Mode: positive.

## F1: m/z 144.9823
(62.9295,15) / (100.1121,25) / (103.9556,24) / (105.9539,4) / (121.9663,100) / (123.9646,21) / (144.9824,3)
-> Likely inorganic or metal-containing ion. Confidence 0.80. Eluted at 7.0 min.

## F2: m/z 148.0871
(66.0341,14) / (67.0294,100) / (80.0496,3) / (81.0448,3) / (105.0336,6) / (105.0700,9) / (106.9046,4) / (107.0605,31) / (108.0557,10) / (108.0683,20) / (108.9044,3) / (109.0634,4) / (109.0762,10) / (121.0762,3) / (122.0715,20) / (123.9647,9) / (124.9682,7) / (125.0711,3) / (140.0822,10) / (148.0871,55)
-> Tentative composition C8H10N3+. Confidence 0.70. Eluted at 7.0 min.
Peak assignments: m/z 66.0341 C4H4N+ (loss of C4H6N2) | m/z 67.0294 C3H3N2+ (loss of C5H7N) | m/z 107.0605 C6H7N2+ (loss of C2H3N) | m/z 108.0557 C5H6N3+ (loss of C3H4) | m/z 108.0683 C6H8N2+• | m/z 109.0762 C6H9N2+ (loss of C2HN) | m/z 122.0715 C6H8N3+ (loss of C2H2) | m/z 148.0871 C8H10N3+ precursor

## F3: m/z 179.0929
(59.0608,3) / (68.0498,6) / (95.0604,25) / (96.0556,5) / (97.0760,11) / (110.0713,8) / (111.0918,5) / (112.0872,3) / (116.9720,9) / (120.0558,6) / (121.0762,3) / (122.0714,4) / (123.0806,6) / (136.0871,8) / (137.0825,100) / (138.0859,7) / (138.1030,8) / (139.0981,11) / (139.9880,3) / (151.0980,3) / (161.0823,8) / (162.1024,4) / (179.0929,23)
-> Ion C8H11N4O+, likely [M+H]+ of C8H10N4O; structure open. Confidence 0.84. Eluted at 7.0 min.
Peak assignments: m/z 68.0498 C4H6N+ | m/z 95.0604 C5H7N2+ (loss of C3H4N2O) | m/z 96.0556 C4H6N3+ (loss of C4H5NO) | m/z 97.0760 C5H9N2+ (loss of C3H2N2O) | m/z 110.0713 C5H8N3+ (loss of C3H3NO) | m/z 111.0918 C6H11N2+ (loss of C2N2O) | m/z 120.0558 C6H6N3+ (loss of C2H5NO) | m/z 136.0871 C7H10N3+ (loss of HNCO) | m/z 137.0825 C6H9N4+ (loss of C2H2O) | m/z 161.0823 C8H9N4+ (loss of H2O) | m/z 179.0929 C8H11N4O+ precursor

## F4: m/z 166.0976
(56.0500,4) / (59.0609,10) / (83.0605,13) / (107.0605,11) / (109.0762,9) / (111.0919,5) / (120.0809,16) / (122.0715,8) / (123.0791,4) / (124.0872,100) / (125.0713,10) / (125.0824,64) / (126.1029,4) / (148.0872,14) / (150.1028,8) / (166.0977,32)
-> Ion C8H12N3O+, likely [M+H]+ of C8H11N3O; structure open. Confidence 0.88. Eluted at 7.1 min.
Peak assignments: m/z 59.0609 C2H7N2+ | m/z 83.0605 C4H7N2+ (loss of C4H5NO) | m/z 107.0605 C6H7N2+ (loss of C2H5NO) | m/z 109.0762 C6H9N2+ (loss of C2H3NO) | m/z 111.0919 C6H11N2+ (loss of C2HNO) | m/z 122.0715 C6H8N3+ (loss of C2H4O) | m/z 124.0872 C6H10N3+ (loss of C2H2O) | m/z 125.0713 C6H9N2O+ (loss of C2H3N) | m/z 148.0872 C8H10N3+ (loss of H2O) | m/z 166.0977 C8H12N3O+ precursor
Structure candidates for C8H11N3O [M+H]+, most likely first: N-(2,5-dimethylpyrimidin-4-yl)acetamide, CC(=O)Nc1nc(C)ncc1C (in silico) 0.09 | CC(=O)Nc1cnc(C)nc1C (in silico) 0.04 | CC(=O)Nc1nc(C)cnc1C (in silico) 0.04 | other 0.83

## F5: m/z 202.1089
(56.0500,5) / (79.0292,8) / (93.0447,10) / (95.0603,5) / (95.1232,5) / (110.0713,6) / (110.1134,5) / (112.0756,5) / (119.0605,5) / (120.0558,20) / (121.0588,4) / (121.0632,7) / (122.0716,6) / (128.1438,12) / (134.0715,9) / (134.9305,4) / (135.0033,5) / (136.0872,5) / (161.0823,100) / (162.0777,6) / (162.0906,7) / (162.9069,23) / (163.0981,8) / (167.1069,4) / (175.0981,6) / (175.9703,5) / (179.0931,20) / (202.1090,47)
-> Tentative composition C10H12N5+. Confidence 0.86. Eluted at 7.1 min.
Peak assignments: m/z 56.0500 C3H6N+ | m/z 79.0292 C4H3N2+ | m/z 93.0447 C5H5N2+ | m/z 95.0603 C5H7N2+ | m/z 110.0713 C5H8N3+ (loss of C5H4N2) | m/z 119.0605 C7H7N2+ (loss of C3H5N3) | m/z 120.0558 C6H6N3+ (loss of C4H6N2) | m/z 122.0716 C6H8N3+ (loss of C4H4N2) | m/z 134.0715 C7H8N3+ (loss of C3H4N2) | m/z 136.0872 C7H10N3+ (loss of C3H2N2) | m/z 161.0823 C8H9N4+ (loss of C2H3N) | m/z 162.0777 C7H8N5+ (loss of C3H4) | m/z 163.0981 C8H11N4+ (loss of C2HN) | m/z 175.0981 C9H11N4+ (loss of HCN) | m/z 202.1090 C10H12N5+ precursor

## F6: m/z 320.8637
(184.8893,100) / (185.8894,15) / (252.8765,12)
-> Likely inorganic or metal-containing ion. Confidence 0.80. Eluted at 7.1 min.

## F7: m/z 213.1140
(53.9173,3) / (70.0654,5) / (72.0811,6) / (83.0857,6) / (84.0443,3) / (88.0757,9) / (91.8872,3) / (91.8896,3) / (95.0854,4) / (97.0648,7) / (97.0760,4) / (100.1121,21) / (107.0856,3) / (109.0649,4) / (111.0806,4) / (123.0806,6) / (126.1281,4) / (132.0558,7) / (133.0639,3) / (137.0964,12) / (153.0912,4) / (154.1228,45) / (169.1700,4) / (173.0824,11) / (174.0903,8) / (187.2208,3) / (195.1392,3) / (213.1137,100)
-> Fragments with one fitting formula: 173.0824 C9H9N4+, 153.0912 C9H13O2+, 137.0964 C9H13O+, 132.0558 C7H6N3+, 126.1281 C8H16N+, 123.0806 C8H11O+, 111.0806 C7H11O+, 109.0649 C7H9O+, 107.0856 C8H11+, 100.1121 C6H14N+, 97.0760 C5H9N2+, 97.0648 C6H9O+, 95.0854 C7H11+, 83.0857 C6H11+, 72.0811 C4H10N+, 70.0654 C4H8N+. Eluted at 7.1 min.

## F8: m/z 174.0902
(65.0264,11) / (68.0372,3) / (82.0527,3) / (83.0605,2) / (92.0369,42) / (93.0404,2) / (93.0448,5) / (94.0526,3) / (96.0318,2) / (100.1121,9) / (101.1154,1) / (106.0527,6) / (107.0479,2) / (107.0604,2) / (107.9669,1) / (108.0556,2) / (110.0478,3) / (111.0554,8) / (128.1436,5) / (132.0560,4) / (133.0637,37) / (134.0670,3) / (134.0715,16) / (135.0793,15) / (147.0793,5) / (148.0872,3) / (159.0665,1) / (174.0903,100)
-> Losses from the precursor: HCN to 147.0793. Fragments with one fitting formula: 134.0715 C7H8N3+, 132.0560 C7H6N3+, 100.1121 C6H14N+. Eluted at 7.2 min.

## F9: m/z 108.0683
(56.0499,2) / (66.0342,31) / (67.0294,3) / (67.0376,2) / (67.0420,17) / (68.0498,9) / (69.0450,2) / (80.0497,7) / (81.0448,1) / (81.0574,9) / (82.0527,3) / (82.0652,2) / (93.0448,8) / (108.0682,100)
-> Losses from the precursor: HCN to 81.0574. Fragments with one fitting formula: 93.0448 C5H5N2+, 80.0497 C5H6N+, 69.0450 C3H5N2+, 68.0498 C4H6N+, 67.0294 C3H3N2+, 66.0342 C4H4N+. Eluted at 7.2 min.

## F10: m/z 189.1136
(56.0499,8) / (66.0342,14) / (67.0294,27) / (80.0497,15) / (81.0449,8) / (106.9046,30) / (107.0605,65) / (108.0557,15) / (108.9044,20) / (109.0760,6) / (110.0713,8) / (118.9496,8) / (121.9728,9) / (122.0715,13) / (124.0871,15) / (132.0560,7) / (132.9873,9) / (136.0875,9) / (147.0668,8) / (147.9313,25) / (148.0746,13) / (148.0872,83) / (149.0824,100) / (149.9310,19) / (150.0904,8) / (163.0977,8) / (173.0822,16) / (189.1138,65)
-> Tentative composition C10H13N4+. Confidence 0.69. Eluted at 7.2 min.
Peak assignments: m/z 56.0499 C3H6N+ | m/z 66.0342 C4H4N+ | m/z 67.0294 C3H3N2+ | m/z 80.0497 C5H6N+ | m/z 81.0449 C4H5N2+ | m/z 107.0605 C6H7N2+ (loss of C4H6N2) | m/z 108.0557 C5H6N3+ (loss of C5H7N) | m/z 109.0760 C6H9N2+ (loss of C4H4N2) | m/z 110.0713 C5H8N3+ (loss of C5H5N) | m/z 122.0715 C6H8N3+ (loss of C4H5N) | m/z 124.0871 C6H10N3+ (loss of C4H3N) | m/z 132.0560 C7H6N3+ (loss of C3H7N) | m/z 136.0875 C7H10N3+ (loss of C3H3N) | m/z 147.0668 C7H7N4+ (loss of C3H6) | m/z 148.0746 C7H8N4+• | m/z 148.0872 C8H10N3+ (loss of C2H3N) | m/z 149.0824 C7H9N4+ (loss of C3H4) | m/z 163.0977 C8H11N4+ (loss of C2H2) | m/z 173.0822 C9H9N4+ (loss of CH4) | m/z 189.1138 C10H13N4+ precursor

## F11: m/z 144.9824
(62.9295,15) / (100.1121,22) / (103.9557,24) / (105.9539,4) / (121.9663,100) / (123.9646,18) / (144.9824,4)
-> Likely inorganic or metal-containing ion. Confidence 0.80. Eluted at 7.2 min.

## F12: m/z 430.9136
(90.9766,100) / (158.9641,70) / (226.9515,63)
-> Likely salt cluster ion: C6H6O12Na7+. Confidence 0.84. Eluted at 7.3 min.

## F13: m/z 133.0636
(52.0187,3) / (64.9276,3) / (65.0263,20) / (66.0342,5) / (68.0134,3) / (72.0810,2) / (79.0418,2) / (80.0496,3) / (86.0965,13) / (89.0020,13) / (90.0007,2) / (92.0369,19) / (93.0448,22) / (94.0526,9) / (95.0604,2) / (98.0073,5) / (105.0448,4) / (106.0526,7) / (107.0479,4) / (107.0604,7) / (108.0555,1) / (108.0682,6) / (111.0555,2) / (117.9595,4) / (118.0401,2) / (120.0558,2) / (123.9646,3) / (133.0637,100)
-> Losses from the precursor: HCN to 106.0526. Fragments with one fitting formula: 120.0558 C6H6N3+, 118.0401 C6H4N3+, 105.0448 C6H5N2+, 93.0448 C5H5N2+, 86.0965 C5H12N+, 72.0810 C4H10N+, 66.0342 C4H4N+. Possible markers: 86.0965 (leucine or isoleucine immonium). Eluted at 7.3 min.

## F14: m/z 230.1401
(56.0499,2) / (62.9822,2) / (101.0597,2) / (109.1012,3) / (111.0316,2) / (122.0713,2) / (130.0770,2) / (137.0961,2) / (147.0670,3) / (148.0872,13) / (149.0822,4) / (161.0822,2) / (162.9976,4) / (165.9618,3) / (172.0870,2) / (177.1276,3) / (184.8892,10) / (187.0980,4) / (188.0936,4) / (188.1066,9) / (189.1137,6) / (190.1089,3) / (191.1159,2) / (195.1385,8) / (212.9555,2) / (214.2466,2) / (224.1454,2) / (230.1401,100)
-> Tentative composition C12H16N5+. This scan alone may not settle the call. Confidence 0.78. Eluted at 7.3 min.
Peak assignments: m/z 56.0499 C3H6N+ | m/z 109.1012 C8H13+ | m/z 122.0713 C6H8N3+ | m/z 147.0670 C7H7N4+ (loss of C5H9N) | m/z 148.0872 C8H10N3+ (loss of C4H6N2) | m/z 149.0822 C7H9N4+ (loss of C5H7N) | m/z 161.0822 C8H9N4+ (loss of C4H7N) | m/z 172.0870 C10H10N3+ (loss of C2H6N2) | m/z 187.0980 C10H11N4+ (loss of C2H5N) | m/z 188.0936 C9H10N5+ (loss of C3H6) | m/z 188.1066 C10H12N4+• | m/z 189.1137 C10H13N4+ (loss of C2H3N) | m/z 191.1159 C9H13N5+• | m/z 230.1401 C12H16N5+ precursor

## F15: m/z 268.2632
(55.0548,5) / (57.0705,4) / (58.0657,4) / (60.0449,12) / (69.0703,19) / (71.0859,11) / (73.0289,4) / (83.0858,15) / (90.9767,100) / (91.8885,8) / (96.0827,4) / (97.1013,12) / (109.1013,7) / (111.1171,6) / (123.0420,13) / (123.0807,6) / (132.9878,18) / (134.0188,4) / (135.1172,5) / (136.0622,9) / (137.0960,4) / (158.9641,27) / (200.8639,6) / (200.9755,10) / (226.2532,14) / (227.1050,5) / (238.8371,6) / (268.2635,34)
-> Tentative composition C17H34NO+. Much of the strong signal is not assigned to this ion. Eluted at 7.3 min.

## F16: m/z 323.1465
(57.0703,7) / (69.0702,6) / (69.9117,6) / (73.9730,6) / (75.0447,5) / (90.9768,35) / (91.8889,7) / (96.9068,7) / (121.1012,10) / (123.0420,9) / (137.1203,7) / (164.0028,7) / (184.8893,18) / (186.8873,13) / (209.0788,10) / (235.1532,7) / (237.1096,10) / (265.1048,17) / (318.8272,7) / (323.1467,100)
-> Tentative composition C15H24NaO6+. This scan alone may not settle the call. Eluted at 7.3 min.

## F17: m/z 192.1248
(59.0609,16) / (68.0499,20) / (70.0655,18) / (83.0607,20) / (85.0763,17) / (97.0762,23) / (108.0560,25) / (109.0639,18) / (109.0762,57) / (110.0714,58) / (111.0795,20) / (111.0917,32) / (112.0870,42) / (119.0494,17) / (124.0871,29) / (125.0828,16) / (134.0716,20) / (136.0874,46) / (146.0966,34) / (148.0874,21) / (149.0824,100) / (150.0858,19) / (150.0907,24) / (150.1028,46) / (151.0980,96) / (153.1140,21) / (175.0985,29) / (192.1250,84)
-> Tentative composition C9H14N5+. Confidence 0.88. Eluted at 7.3 min.
Peak assignments: m/z 59.0609 C2H7N2+ | m/z 68.0499 C4H6N+ | m/z 70.0655 C4H8N+ | m/z 83.0607 C4H7N2+ | m/z 85.0763 C4H9N2+ | m/z 97.0762 C5H9N2+ (loss of C4H5N3) | m/z 108.0560 C5H6N3+ (loss of C4H8N2) | m/z 109.0639 C5H7N3+• | m/z 109.0762 C6H9N2+ (loss of C3H5N3) | m/z 110.0714 C5H8N3+ (loss of C4H6N2) | m/z 111.0917 C6H11N2+ (loss of C3H3N3) | m/z 112.0870 C5H10N3+ (loss of C4H4N2) | m/z 124.0871 C6H10N3+ (loss of C3H4N2) | m/z 125.0828 C5H9N4+ (loss of C4H5N) | m/z 134.0716 C7H8N3+ (loss of C2H6N2) | m/z 136.0874 C7H10N3+ (loss of C2H4N2) | m/z 148.0874 C8H10N3+ (loss of CH4N2) | m/z 149.0824 C7H9N4+ (loss of C2H5N) | m/z 150.0907 C7H10N4+• | m/z 150.1028 C8H12N3+ (loss of CH2N2) | m/z 151.0980 C7H11N4+ (loss of C2H3N) | m/z 153.1140 C7H13N4+ (loss of C2HN) | m/z 175.0985 C9H11N4+ (loss of NH3) | m/z 192.1250 C9H14N5+ precursor

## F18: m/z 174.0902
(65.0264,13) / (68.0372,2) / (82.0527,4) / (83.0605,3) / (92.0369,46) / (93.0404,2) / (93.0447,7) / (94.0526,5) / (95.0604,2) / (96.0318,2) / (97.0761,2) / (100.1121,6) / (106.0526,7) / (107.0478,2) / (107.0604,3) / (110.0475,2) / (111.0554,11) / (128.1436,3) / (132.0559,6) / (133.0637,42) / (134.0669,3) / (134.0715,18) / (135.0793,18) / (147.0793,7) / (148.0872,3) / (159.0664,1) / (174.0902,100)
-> Losses from the precursor: HCN to 147.0793. Fragments with one fitting formula: 134.0715 C7H8N3+, 132.0559 C7H6N3+, 107.0604 C6H7N2+, 100.1121 C6H14N+. Eluted at 7.3 min.

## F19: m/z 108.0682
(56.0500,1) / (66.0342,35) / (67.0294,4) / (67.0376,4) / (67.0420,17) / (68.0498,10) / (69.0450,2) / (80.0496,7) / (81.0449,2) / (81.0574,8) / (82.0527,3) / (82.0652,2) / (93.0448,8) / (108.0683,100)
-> Losses from the precursor: HCN to 81.0574. Fragments with one fitting formula: 93.0448 C5H5N2+, 80.0496 C5H6N+, 69.0450 C3H5N2+, 68.0498 C4H6N+, 67.0294 C3H3N2+, 66.0342 C4H4N+. Eluted at 7.3 min.

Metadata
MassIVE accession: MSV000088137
